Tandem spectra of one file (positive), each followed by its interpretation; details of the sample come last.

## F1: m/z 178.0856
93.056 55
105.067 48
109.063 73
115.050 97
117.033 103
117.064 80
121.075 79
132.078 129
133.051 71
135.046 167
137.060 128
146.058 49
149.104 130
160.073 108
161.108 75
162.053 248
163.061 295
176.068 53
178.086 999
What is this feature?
Ion formula probably C10H12NO2+. This spectrum alone may not be enough to confirm it. Retention time: 0.5 min.

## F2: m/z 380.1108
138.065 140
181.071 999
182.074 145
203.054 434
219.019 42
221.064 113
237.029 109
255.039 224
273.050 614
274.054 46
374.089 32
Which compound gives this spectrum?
By mass alone: 138.065 C6H8N3O+. Ranked ion formulas (unconfirmed): C17H14N7O4+ (score 0.08, explains 92%). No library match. Retention time: 0.6 min.

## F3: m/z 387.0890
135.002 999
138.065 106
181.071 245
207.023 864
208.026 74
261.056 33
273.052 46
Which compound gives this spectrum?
Mass differences fit C6H12O6 to 207.023. By mass alone: 138.065 C6H8N3O+. No confident formula. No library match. Retention time: 0.6 min.

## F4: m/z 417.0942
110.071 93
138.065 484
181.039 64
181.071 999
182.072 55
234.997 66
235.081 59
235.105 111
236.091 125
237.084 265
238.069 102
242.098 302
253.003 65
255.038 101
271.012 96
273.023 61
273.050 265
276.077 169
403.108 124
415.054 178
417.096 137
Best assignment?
By mass alone: 138.065 C6H8N3O+, 110.071 C5H8N3+. No confident formula. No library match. Retention time: 0.6 min.

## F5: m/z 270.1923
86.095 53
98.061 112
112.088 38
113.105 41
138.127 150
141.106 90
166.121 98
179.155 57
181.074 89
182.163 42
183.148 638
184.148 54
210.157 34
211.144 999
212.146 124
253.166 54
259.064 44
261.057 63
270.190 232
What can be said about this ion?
[M+H]+ of C12H23N5O2; a weak lead is cyclo(L-Leu-Arg), CC(C)CC1NC(=O)C(CCCNC(=N)N)NC1=O or something close to it. This scan alone may not settle the call. Estimated probability 0.51. Retention time: 0.7 min.
Peak assignments: m/z 270.190 C12H24N5O2+ (precursor); m/z 253.166 C12H21N4O2+; m/z 211.144 C11H19N2O2+; m/z 183.148 C10H19N2O+; m/z 166.121 C10H16NO+; m/z 138.127 C9H16N+
Candidates for C12H23N5O2 [M+H]+, with the chance of each: cyclo(L-Leu-Arg), CC(C)CC1NC(=O)C(CCCNC(=N)N)NC1=O: 39%; CCC(C)C1NC(=O)C(CCCNC(=N)N)NC1=O (in silico): 6%; not listed: 55%

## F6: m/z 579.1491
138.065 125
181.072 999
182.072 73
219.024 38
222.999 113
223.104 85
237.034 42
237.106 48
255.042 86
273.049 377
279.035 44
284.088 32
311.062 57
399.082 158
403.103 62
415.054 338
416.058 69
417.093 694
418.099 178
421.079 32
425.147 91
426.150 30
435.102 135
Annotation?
Mass differences fit C6H10O5 to 417.093, C6H12O6 to 399.082. By mass alone: 138.065 C6H8N3O+. No confident formula. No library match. Retention time: 0.7 min.

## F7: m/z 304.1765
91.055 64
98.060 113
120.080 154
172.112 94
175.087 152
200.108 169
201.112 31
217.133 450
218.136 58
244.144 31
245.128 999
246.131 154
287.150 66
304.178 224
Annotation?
[M+H]+ of C15H21N5O2; probably N=C(N)NCCCC1NC(=O)C(Cc2ccccc2)NC1=O or a near isomer. Class: Carboxylic acids and derivatives. Estimated probability 0.74. Retention time: 0.9 min.
Peak assignments: m/z 304.178 C15H22N5O2+ (precursor); m/z 287.150 C15H19N4O2+; m/z 245.128 C14H17N2O2+; m/z 217.133 C13H17N2O+; m/z 175.087 C10H11N2O+; m/z 172.112 C12H14N+; m/z 120.080 C8H10N+; m/z 98.060 C5H8NO+
Candidates for C15H21N5O2 [M+H]+, with the chance of each: N=C(N)NCCCC1NC(=O)C(Cc2ccccc2)NC1=O: 74%; not listed: 26%

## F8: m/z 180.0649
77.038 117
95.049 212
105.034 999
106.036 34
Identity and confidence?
By mass alone: 95.049 C6H7O+, 77.038 C6H5+. No confident formula. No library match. Retention time: 1.5 min.

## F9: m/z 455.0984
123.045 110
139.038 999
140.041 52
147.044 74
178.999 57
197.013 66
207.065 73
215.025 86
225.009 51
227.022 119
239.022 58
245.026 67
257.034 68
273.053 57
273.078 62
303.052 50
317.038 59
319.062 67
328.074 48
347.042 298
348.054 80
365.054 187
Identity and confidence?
No confident formula. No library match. Retention time: 3.1 min.

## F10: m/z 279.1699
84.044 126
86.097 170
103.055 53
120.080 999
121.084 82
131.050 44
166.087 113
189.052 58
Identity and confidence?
[M+H]+ of C15H22N2O3; a weak lead is H-Phe-Leu-OH, CC(C)CC(NC(=O)C(N)Cc1ccccc1)C(=O)O or something close to it. Estimated probability 0.54. Retention time: 3.3 min.
Peak assignments: m/z 120.080 C8H10N+; m/z 86.097 C5H12N+; m/z 84.044 C4H6NO+

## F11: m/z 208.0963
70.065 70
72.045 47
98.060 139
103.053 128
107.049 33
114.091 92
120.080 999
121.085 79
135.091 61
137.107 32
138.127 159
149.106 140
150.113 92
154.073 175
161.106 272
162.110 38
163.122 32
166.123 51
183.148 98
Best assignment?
Likely N-acetylphenylalanine, CC(=O)NC(Cc1ccccc1)C(=O)O (C11H13NO3, [M+H]+). Estimated probability 0.73. Retention time: 3.4 min.
Peak assignments: m/z 120.080 C8H10N+ phenylalanine immonium; m/z 103.053 C8H7+; m/z 98.060 C5H8NO+; m/z 72.045 C3H6NO+; m/z 70.065 C4H8N+
Candidates for C11H13NO3 [M+H]+, with the chance of each: N-acetylphenylalanine, CC(=O)NC(Cc1ccccc1)C(=O)O: 73%; not listed: 27%

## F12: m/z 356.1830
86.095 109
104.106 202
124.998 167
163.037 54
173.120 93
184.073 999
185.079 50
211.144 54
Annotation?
Probably LPC 6:0, C14H30NO7P, as [M+H]+. Estimated probability 0.75. Retention time: 3.4 min.
Peak assignments: m/z 211.144 C9H24O3P+; m/z 184.073 C5H15NO4P+; m/z 104.106 C5H14NO+; m/z 86.095 C5H12N+

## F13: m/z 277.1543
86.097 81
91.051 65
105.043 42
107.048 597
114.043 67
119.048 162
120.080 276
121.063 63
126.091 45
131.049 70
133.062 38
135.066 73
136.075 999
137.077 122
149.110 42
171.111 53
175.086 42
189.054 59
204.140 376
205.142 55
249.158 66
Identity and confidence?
[M+H]+ of C15H20N2O3; a weak lead is Cyclo(Tyr-Leu), CC(C)CC1NC(=O)C(Cc2ccc(O)cc2)NC1=O or something close to it. Estimated probability 0.58. Retention time: 3.5 min.
Peak assignments: m/z 249.158 C14H21N2O2+; m/z 189.054 C11H9O3+; m/z 175.086 C10H11N2O+; m/z 136.075 C8H10NO+; m/z 131.049 C9H7O+; m/z 126.091 C7H12NO+; m/z 120.080 C8H10N+; m/z 119.048 C8H7O+; m/z 107.048 C7H7O+; m/z 105.043 C6H5N2+
Candidates for C15H20N2O3 [M+H]+, with the chance of each: Cyclo(Tyr-Leu), CC(C)CC1NC(=O)C(Cc2ccc(O)cc2)NC1=O: 58%; CCC(C)C1NC(=O)C(Cc2ccc(O)cc2)NC1=O: 16%; not listed: 26%

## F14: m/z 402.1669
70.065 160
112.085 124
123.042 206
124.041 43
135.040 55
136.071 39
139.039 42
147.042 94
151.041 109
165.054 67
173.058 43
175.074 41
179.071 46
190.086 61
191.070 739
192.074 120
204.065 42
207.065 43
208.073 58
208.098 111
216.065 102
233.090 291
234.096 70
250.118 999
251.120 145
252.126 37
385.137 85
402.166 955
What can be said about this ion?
Likely formula C20H23N3O6 ([M+H]+, ion C20H24N3O6+). Estimated probability 0.77. Retention time: 3.5 min.
Peak assignments: m/z 402.166 C20H24N3O6+ (precursor); m/z 385.137 C20H21N2O6+; m/z 250.118 C12H16N3O3+; m/z 233.090 C12H13N2O3+; m/z 216.065 C12H10NO3+; m/z 208.098 C14H12N2+•; m/z 207.065 C11H11O4+; m/z 204.065 C11H10NO3+; m/z 191.070 C11H11O3+; m/z 190.086 C11H12NO2+; m/z 175.074 C11H11O2+; m/z 165.054 C9H9O3+; m/z 139.039 C7H7O3+; m/z 135.040 C3H7N2O4+; m/z 123.042 C5H5N3O+•; m/z 112.085 C5H10N3+; m/z 70.065 C4H8N+

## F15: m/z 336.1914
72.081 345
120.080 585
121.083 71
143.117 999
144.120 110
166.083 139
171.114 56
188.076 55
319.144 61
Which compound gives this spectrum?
[M+H]+ of C17H25N3O4; a weak lead is Ala-Val-Phe, CC(N)C(=O)NC(C(=O)NC(Cc1ccccc1)C(=O)O)C(C)C or something close to it. Class: Polypeptides. Estimated probability 0.53. Retention time: 3.5 min.
Peak assignments: m/z 143.117 C7H15N2O+; m/z 120.080 C8H10N+; m/z 72.081 C4H10N+
Candidates for C17H25N3O4 [M+H]+, with the chance of each: Ala-Val-Phe, CC(N)C(=O)NC(C(=O)NC(Cc1ccccc1)C(=O)O)C(C)C: 25%; Val-Ala-Phe, CC(NC(=O)C(N)C(C)C)C(=O)NC(Cc1ccccc1)C(=O)O: 7%; not listed: 68%

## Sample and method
Source given for the study: food metagenome
Mass spectrometer: maXis
Study design: Untargeted LC-MS/MS metabolomics of a plate of diverse complex food samples from the Global FoodOmics project. Each run is a different food item extracted with ethanol; no treatment comparison is designed.
Preparation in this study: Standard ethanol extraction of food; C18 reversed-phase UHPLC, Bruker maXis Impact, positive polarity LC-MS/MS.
Material: food
Extract: ethanol
Method: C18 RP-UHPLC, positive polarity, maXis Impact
Study: GFOP - Food - Plate9 complex
Repository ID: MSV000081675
